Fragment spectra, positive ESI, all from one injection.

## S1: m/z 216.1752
strong (>30%): 92.0497 [C6H6N+] 93.0574 106.0653 [C7H8N+] 117.0574 118.0650 [C8H8N+ (C7H14 lost)] 130.0652 132.0808 202.1592 216.1748
medium (5-30%): 146.0965
Interpretation: Ion C15H22N+, likely [M+H]+ of C15H21N; structure open. Eluted at 7.7 min.

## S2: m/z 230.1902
strong (>30%): 92.0497 [C6H6N+] 93.0573 106.0652 [C7H8N+] 117.0573 118.0648 [C8H8N+] 130.0652 132.0807 216.1744 230.1901
medium (5-30%): 146.0964
Interpretation: Ion C16H24N+, likely [M+H]+ of C16H23N; structure open. Eluted at 7.7 min.

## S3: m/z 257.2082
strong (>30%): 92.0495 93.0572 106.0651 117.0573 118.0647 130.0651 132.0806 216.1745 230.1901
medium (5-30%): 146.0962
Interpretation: No confident match or formula. Eluted at 7.7 min.

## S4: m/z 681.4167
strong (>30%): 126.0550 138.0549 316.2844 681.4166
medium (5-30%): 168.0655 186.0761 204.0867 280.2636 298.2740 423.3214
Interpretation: Tentative formulas, best first: C36H61N2O8S+ (98% of fragment height). Eluted at 7.7 min.

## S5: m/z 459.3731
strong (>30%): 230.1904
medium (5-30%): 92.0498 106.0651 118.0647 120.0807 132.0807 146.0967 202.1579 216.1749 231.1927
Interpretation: Possibly a dimer of the ion at 230.1904. Tentative formulas, best first: C32H47N2+ (95% of fragment height). By mass alone: 118.0647 C8H8N+, 106.0651 C7H8N+, 92.0498 C6H6N+. Eluted at 7.8 min.

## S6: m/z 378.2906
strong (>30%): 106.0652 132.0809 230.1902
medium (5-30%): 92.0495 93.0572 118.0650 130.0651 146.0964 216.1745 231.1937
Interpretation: Tentative formulas, best first: C25H36N3+ (95% of fragment height). The first would be C25H35N3 as [M+H]+. If C25H36N3+: fragments: 118.0650 C8H8N+, 106.0652 C7H8N+, 92.0495 C6H6N+. Eluted at 7.8 min.

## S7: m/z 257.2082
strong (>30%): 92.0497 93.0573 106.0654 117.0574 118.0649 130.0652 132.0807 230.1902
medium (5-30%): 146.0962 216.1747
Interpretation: Unassigned. Eluted at 7.8 min.

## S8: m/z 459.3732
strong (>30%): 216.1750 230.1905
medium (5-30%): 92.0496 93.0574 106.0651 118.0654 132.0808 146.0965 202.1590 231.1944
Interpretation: Possibly a dimer of the ion at 230.1905. Tentative formulas, best first: C32H47N2+ (88% of fragment height). By mass alone: 118.0654 C8H8N+, 106.0651 C7H8N+, 92.0496 C6H6N+. Eluted at 7.8 min.

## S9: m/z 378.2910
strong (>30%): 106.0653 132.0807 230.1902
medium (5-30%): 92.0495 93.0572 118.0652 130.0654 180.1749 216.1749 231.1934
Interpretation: Tentative formulas, best first: C25H36N3+ (95% of fragment height). The first would be C25H35N3 as [M+H]+. If C25H36N3+: fragment formulas: 180.1749 C12H22N+, 118.0652 C8H8N+, 106.0653 C7H8N+, 92.0495 C6H6N+. Eluted at 7.8 min.

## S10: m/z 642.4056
strong (>30%): 318.2998 [C18H40NO3+] 640.3896 642.4049 [precursor]
medium (5-30%): 85.0284 [C4H5O2+] 282.2788 [C18H36NO+] 298.2742 [C18H36NO2+] 300.2895 [C18H38NO2+] 316.2845 [C18H38NO3+] 319.3035
weak (<5%): 206.1017 [C8H16NO5+]
Interpretation: Ion C30H60NO13+, likely [M+H]+ of C30H59NO13; structure open. Eluted at 7.8 min.

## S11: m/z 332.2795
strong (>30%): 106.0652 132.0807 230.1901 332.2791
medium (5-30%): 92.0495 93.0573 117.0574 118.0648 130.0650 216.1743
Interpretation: Tentative formulas, best first: C18H38NO4+ (88% of fragment height). By mass alone: 118.0648 C8H8N+, 106.0652 C7H8N+, 92.0495 C6H6N+. Eluted at 7.8 min.

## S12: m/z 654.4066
strong (>30%): 330.3002 [C19H40NO3+] 654.4053 [precursor]
medium (5-30%): 294.2790 [C19H36NO+] 312.2897 [C19H38NO2+] 331.3035 492.3533 [C25H50NO8+]
weak (<5%): 85.0287 [C4H5O2+] 91.0390 [C3H7O3+] 224.1133 [C8H18NO6+] 372.3108 [C21H42NO4+]
Interpretation: Probably Hex2Cer 19:0;O2, C31H59NO13, as [M+H]+. Eluted at 7.9 min.

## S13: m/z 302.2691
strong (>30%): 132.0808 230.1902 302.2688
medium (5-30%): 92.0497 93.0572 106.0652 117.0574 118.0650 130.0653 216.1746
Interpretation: By mass alone: 92.0497 C6H6N+. Eluted at 7.9 min.

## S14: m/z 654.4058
strong (>30%): 330.3003 [C19H40NO3+] 654.4056 [precursor]
medium (5-30%): 294.2791 [C19H36NO+] 312.2899 [C19H38NO2+] 331.3036
weak (<5%): 85.0286 [C4H5O2+] 97.0287 [C5H5O2+] 372.3112 [C21H42NO4+] 492.3531 [C25H50NO8+] 652.3895
Interpretation: Probably Hex2Cer 19:0;O2, C31H59NO13, as [M+H]+. Eluted at 7.9 min.

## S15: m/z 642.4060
strong (>30%): 318.3001 [C18H40NO3+] 640.3905 642.4055 [precursor]
medium (5-30%): 85.0288 [C4H5O2+] 97.0283 [C5H5O2+] 282.2789 [C18H36NO+] 298.2742 [C18H36NO2+] 300.2898 [C18H38NO2+] 316.2849 [C18H38NO3+] 319.3044
Interpretation: Ion C30H60NO13+, likely [M+H]+ of C30H59NO13; structure open. Eluted at 7.9 min.

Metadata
Source: Xestospongia (sponge)
Study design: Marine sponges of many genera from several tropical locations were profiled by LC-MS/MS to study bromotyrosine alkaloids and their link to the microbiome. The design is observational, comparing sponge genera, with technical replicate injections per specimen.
Material: frozen sponge tissue
Setting: Solomon Islands
Method: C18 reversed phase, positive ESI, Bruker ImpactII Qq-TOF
Extract: dichloromethane-methanol (1:1)
Study: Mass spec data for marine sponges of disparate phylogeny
Keywords: Marine sponge, Natural products
